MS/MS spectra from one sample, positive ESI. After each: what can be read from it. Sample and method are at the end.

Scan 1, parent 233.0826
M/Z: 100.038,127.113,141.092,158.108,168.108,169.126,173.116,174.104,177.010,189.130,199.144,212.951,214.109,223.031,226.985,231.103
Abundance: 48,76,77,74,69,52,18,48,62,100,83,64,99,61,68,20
Not annotated. RT = 2.4 min

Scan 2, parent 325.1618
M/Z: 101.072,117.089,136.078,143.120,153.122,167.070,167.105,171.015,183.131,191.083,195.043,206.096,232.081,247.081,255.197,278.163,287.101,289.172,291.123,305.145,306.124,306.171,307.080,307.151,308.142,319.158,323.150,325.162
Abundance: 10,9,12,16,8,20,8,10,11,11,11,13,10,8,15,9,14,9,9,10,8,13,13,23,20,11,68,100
Neutral losses: H2O to 307.151. Small ions: 101.072 C4H9N2O+. RT = 2.4 min

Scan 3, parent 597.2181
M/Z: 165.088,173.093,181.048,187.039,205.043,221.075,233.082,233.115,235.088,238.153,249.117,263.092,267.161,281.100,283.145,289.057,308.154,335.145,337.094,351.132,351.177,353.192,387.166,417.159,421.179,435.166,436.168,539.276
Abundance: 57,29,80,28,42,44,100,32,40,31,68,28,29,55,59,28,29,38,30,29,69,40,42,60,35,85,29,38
Ion formula probably C28H37O14+. A better scan would help confirm this. Estimated probability 0.80. RT = 2.9 min.
Annotated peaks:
- 187.039: C11H7O3+
- 233.082: C13H13O4+
- 233.115: C14H17O3+
- 263.092: C14H15O5+
- 267.161: C15H23O4+
- 281.100: C14H17O6+
- 283.145: C22H19+
- 289.057: C11H13O9+
- 351.177: C19H27O6+
- 353.192: C26H25O+
- 387.166: C18H27O9+
- 417.159: C15H29O13+
- 435.166: C22H27O9+

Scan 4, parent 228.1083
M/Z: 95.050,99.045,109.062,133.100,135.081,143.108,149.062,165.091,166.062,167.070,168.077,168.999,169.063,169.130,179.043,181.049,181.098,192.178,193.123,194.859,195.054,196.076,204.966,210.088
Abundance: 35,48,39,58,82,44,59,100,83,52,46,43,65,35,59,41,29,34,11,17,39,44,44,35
Unknown. RT = 2.2 min

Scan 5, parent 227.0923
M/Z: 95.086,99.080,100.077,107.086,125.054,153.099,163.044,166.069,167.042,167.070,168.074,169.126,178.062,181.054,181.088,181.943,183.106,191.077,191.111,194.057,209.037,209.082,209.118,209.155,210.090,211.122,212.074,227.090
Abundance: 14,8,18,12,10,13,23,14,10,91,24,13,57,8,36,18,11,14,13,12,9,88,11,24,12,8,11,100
Ion formula probably C11H15O5+. May be an in-source fragment. Estimated probability 0.79. RT = 2.2 min.
Annotated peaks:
- 95.086: C7H11+
- 99.080: C6H11O+
- 107.086: C8H11+
- 167.070: C9H11O3+ (loss of C2H4O2)
- 209.082: C11H13O4+ (loss of H2O)
- 227.090: C11H15O5+ precursor

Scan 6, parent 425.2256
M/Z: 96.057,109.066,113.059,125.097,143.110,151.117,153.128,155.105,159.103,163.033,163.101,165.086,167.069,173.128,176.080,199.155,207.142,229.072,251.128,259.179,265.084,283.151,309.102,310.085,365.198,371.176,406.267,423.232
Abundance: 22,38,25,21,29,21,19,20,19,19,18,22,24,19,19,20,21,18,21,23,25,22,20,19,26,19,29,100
Small ions: 125.097 C8H13O+. RT = 3.8 min

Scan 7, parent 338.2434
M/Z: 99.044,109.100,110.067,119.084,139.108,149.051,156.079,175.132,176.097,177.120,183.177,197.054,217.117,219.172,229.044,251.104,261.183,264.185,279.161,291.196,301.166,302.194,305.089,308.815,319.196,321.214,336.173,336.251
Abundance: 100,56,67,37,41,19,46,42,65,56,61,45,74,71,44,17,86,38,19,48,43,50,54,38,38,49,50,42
The ion is C18H32N3O3+. A better scan would help confirm this. RT = 4.5 min

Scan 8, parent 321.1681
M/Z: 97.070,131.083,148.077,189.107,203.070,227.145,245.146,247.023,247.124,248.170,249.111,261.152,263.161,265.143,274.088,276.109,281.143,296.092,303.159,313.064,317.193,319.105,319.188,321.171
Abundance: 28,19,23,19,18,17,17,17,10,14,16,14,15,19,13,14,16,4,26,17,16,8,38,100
Neutral losses: H2O to 303.159, C2H7N to 276.109. RT = 3.8 min

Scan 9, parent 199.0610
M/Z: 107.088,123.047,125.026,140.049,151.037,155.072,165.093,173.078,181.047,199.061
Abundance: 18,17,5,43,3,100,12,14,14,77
Ion formula probably C9H11O5+. A better scan would help confirm this. RT = 2.9 min

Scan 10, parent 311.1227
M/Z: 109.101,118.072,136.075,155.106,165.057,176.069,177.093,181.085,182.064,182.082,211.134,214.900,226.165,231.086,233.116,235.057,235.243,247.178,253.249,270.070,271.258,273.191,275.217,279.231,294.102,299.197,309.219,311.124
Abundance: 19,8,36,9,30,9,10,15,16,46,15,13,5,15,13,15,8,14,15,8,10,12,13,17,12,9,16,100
Tentatively Glutamyltyrosine, NC(CCC(=O)NC(Cc1ccc(O)cc1)C(=O)O)C(=O)O or a related isomer (C14H18N2O6, [M+H]+). RT = 0.8 min

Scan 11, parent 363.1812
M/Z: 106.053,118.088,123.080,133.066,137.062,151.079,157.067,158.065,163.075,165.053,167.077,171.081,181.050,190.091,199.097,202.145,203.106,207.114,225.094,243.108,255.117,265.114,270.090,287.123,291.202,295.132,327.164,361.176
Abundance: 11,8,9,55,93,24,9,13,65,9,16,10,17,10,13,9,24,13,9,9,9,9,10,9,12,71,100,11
Ion C20H27O6+, likely [M+H]+ of C20H26O6; structure open. RT = 3.0 min

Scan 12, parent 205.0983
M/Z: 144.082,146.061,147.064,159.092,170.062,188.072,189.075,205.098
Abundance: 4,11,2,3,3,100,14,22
[M+H]+ of C11H12N2O2, probably Tryptophan, NC(Cc1c[nH]c2ccccc12)C(=O)O. Class: Indoles and derivatives. Estimated probability 0.83. RT = 0.8 min.
Annotated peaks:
- 146.061: C9H8NO+ (loss of C2H5NO)
- 188.072: C11H10NO2+ (loss of NH3)
- 205.098: C11H13N2O2+ precursor
Structure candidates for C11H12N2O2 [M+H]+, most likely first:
- Tryptophan, NC(Cc1c[nH]c2ccccc12)C(=O)O, p=83%
- none of these, p=17%

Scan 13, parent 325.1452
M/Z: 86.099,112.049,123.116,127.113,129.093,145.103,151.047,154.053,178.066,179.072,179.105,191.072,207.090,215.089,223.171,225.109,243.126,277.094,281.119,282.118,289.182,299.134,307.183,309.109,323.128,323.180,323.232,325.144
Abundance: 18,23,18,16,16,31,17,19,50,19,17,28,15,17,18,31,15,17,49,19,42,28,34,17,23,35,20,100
Ion formula probably C20H21O4+. A better scan would help confirm this. Some main peaks are unassigned, so the spectrum may be mixed. RT = 4.0 min

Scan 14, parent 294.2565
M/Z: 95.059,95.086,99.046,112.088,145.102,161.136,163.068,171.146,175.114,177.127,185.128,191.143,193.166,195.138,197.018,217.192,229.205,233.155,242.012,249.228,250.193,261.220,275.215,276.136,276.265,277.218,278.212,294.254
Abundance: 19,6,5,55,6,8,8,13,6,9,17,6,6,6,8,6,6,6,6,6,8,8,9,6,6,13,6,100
Small ions: 95.086 C7H11+. RT = 4.6 min

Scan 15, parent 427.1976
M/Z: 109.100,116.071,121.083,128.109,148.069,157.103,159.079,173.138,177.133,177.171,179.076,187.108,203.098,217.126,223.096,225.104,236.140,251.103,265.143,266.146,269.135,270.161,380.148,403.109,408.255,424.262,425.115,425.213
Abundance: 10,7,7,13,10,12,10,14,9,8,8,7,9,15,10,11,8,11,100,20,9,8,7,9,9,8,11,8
Neutral losses: C6H10O5 to 265.143. Small ions: 173.138 C7H17N4O+, 116.071 C5H10NO2+. RT = 2.1 min

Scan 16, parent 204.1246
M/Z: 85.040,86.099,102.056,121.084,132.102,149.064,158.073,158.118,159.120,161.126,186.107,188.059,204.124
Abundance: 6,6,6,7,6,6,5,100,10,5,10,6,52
Neutral losses: CH2O2 to 158.118. Small ions: 158.118 C8H16NO2+, 102.056 C4H8NO2+. RT = 2.6 min

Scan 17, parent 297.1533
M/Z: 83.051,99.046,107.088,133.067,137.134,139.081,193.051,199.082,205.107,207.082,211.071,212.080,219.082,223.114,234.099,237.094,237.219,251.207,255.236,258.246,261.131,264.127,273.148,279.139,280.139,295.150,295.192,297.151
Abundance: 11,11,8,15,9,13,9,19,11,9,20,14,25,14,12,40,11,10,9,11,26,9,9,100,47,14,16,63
Neutral losses: 2 H2O to 261.131. Small ions: 137.134 C10H17+. RT = 3.2 min

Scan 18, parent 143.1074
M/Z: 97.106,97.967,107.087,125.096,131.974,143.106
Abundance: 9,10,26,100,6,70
Ion C8H15O2+, likely [M+H]+ of C8H14O2; structure open. A better scan would help confirm this. Estimated probability 0.81. RT = 2.7 min.
Annotated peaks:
- 125.096: C8H13O+ (loss of H2O)
- 143.106: C8H15O2+ precursor
Structure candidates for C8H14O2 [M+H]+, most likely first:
- CCCC1CCCC(=O)O1, p=18%
- 2-hydroxy-2,5,5-trimethylcyclopentan-1-one, CC1(C)CCC(C)(O)C1=O, p=4%
- gamma-Octanolactone, CCCCC1CCC(=O)O1, p=3%
- 3,6-Octanedione, CCC(=O)CCC(=O)CC, p=3%
- none of these, p=72%

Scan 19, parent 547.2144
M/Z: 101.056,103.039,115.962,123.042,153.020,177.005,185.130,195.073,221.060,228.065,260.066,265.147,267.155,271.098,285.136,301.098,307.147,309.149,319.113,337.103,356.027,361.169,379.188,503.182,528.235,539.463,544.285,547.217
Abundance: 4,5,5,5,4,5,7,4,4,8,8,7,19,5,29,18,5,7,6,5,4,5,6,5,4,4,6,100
Ion formula probably C26H36NaO11+. Another ion of the same compound would help confirm this. RT = 3.0 min

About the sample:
Organism: Homo sapiens
MS platform: maXis
Study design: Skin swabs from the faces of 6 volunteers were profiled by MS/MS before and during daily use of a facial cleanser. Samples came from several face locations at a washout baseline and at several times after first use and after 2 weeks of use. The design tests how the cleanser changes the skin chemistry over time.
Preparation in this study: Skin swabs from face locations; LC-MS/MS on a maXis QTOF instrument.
Material: facial skin swab
Treatment: no cleanser (washout, water only)
Time: end of washout, week 4
Dataset: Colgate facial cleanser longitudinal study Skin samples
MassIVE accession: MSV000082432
